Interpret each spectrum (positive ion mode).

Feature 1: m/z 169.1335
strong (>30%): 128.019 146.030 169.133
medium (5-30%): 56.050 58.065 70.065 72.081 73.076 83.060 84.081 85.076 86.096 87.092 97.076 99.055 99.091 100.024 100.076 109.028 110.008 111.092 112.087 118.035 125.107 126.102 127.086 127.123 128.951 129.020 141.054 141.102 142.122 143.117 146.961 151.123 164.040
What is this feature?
Precursor loses H2O to 151.123, C2H4 to 141.102. Fragments with one fitting formula: 151.123 C9H15N2+, 143.117 C7H15N2O+, 142.122 C8H16NO+, 141.102 C7H13N2O+, 127.123 C7H15N2+, 127.086 C6H11N2O+, 126.102 C6H12N3+, 125.107 C7H13N2+, 112.087 C5H10N3+, 111.092 C6H11N2+, 100.076 C5H10NO+, 99.091 C5H11N2+, 99.055 C4H7N2O+, 97.076 C5H9N2+, 87.092 C4H11N2+, 86.096 C5H12N+, 85.076 C4H9N2+, 84.081 C5H10N+, 83.060 C4H7N2+, 73.076 C3H9N2+, 72.081 C4H10N+, 70.065 C4H8N+, 58.065 C3H8N+, 56.050 C3H6N+. RT 13 s.

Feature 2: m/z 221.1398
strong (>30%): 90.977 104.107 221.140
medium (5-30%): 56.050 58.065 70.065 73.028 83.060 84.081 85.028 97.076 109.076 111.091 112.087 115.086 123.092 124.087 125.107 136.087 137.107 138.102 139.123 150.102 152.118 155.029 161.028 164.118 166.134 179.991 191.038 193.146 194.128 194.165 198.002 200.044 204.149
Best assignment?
Fragments with one fitting formula: 166.134 C9H16N3+, 164.118 C9H14N3+, 152.118 C8H14N3+, 150.102 C8H12N3+, 139.123 C8H15N2+, 138.102 C7H12N3+, 137.107 C8H13N2+, 136.087 C7H10N3+, 125.107 C7H13N2+, 124.087 C6H10N3+, 123.092 C7H11N2+, 115.086 C5H11N2O+, 112.087 C5H10N3+, 111.091 C6H11N2+, 109.076 C6H9N2+, 104.107 C5H14NO+, 97.076 C5H9N2+, 84.081 C5H10N+, 83.060 C4H7N2+, 73.028 C3H5O2+, 70.065 C4H8N+, 58.065 C3H8N+, 56.050 C3H6N+. Often a marker: 104.107 (choline); isomers are possible. RT 14 s.

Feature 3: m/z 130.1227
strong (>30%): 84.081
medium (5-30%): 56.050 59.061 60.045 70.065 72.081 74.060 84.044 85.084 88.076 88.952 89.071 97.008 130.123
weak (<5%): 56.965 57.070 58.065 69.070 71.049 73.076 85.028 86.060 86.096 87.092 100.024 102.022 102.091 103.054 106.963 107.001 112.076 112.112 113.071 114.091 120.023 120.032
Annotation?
Ion C7H16NO+, likely [M+H]+ of C7H15NO; structure open. Confidence 0.86. RT 14 s.
Peak formulas, by exact mass: m/z 130.123 C7H16NO+ precursor | m/z 88.076 C4H10NO+ | m/z 84.081 C5H10N+ | m/z 74.060 C3H8NO+ | m/z 72.081 C4H10N+ | m/z 70.065 C4H8N+ | m/z 60.045 C2H6NO+ | m/z 58.065 C3H8N+ | m/z 56.050 C3H6N+

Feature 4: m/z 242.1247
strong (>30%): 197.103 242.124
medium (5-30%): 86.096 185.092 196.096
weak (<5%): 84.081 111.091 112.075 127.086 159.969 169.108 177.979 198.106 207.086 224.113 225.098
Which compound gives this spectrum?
Ion C9H16N5O3+, likely [M+H]+ of C9H15N5O3; structure open. Confidence 0.86. RT 25 s.
Peak formulas, by exact mass: m/z 242.124 C9H16N5O3+ precursor | m/z 197.103 C8H13N4O2+ | m/z 185.092 C8H13N2O3+ | m/z 86.096 C5H12N+
Chance of each structure for C9H15N5O3 [M+H]+: 0.19 [(4-butyl-2,5-dioxoimidazolidin-4-yl)methylideneamino]urea, CCCCC1(C=NNC(N)=O)NC(=O)NC1=O | 0.81 not listed

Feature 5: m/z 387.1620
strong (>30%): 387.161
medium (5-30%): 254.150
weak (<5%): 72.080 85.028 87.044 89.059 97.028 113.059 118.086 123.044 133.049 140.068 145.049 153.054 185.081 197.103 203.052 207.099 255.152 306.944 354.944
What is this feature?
Precursor loses C6H12O6 to 207.099. Fragments with one fitting formula: 145.049 C6H9O4+, 123.044 C7H7O2+, 118.086 C5H12NO2+, 113.059 C6H9O2+, 89.059 C4H9O2+, 87.044 C4H7O2+, 85.028 C4H5O2+, 72.080 C4H10N+. RT 71 s.

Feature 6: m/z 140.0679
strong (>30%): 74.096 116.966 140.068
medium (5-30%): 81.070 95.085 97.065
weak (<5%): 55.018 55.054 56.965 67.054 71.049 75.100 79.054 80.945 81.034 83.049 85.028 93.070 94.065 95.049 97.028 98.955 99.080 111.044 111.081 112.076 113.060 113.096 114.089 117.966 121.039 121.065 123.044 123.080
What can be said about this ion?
Not annotated. RT 76 s.

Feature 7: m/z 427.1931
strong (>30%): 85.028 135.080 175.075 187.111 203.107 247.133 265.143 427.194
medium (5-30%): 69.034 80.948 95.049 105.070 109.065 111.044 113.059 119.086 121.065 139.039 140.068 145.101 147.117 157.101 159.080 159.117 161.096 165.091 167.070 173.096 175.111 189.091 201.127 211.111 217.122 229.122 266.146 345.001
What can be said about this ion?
Candidate ion formulas, none certain: C25H31O4S+ 0.72. Under C25H31O4S+: peaks explained: 265.143 C15H21O4+, 247.133 C15H19O3+, 229.122 C15H17O2+, 217.122 C14H17O2+, 211.111 C15H15O+, 203.107 C13H15O2+, 201.127 C14H17O+, 189.091 C12H13O2+, 187.111 C13H15O+, 175.111 C12H15O+, 175.075 C11H11O2+, 173.096 C12H13O+, 167.070 C9H11O3+, 165.091 C10H13O2+, 161.096 C11H13O+, 159.117 C12H15+, 159.080 C11H11O+, 157.101 C12H13+, 147.117 C11H15+, 145.101 C11H13+, 139.039 C7H7O3+, 135.080 C9H11O+, 121.065 C8H9O+, 119.086 C9H11+, 113.059 C6H9O2+, 111.044 C6H7O2+, 109.065 C7H9O+, 105.070 C8H9+, 95.049 C6H7O+, 85.028 C4H5O2+, 69.034 C4H5O+. RT 87 s.

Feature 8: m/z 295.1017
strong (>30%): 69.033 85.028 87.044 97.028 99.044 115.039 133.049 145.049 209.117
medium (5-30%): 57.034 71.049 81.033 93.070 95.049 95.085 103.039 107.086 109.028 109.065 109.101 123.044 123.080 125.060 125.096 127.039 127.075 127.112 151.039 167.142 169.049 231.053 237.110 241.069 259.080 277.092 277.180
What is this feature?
Ion C11H19O9+, likely [M+H]+ of C11H18O9; structure open. Confidence 0.74. RT 171 s.
Peak formulas, by exact mass: m/z 277.092 C11H17O8+ | m/z 259.080 C11H15O7+ | m/z 241.069 C11H13O6+ | m/z 169.049 C8H9O4+ | m/z 151.039 C8H7O3+ | m/z 145.049 C6H9O4+ | m/z 133.049 C5H9O4+ | m/z 127.112 C8H15O+ | m/z 127.075 C7H11O2+ | m/z 127.039 C6H7O3+ | m/z 125.096 C8H13O+ | m/z 125.060 C7H9O2+ | m/z 123.080 C8H11O+ | m/z 123.044 C7H7O2+ | m/z 115.039 C5H7O3+ | m/z 109.101 C8H13+ | m/z 109.065 C7H9O+ | m/z 109.028 C6H5O2+ | m/z 107.086 C8H11+ | m/z 103.039 C4H7O3+ | m/z 99.044 C5H7O2+ | m/z 97.028 C5H5O2+ | m/z 95.085 C7H11+ | m/z 95.049 C6H7O+ | m/z 93.070 C7H9+ | m/z 87.044 C4H7O2+ | m/z 85.028 C4H5O2+ | m/z 81.033 C5H5O+ | m/z 71.049 C4H7O+ | m/z 69.033 C4H5O+ | m/z 57.034 C3H5O+

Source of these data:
Source given for the study: built environment
Acquired on: Q Exactive
Preparation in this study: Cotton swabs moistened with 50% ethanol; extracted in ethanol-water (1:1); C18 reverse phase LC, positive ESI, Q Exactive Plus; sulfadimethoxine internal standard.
Sample metadata: setting: office building; extract: 50% ethanol; material: metal surface swab; surface location: garbage_can; method: C18 positive ESI Q Exactive Plus
Study: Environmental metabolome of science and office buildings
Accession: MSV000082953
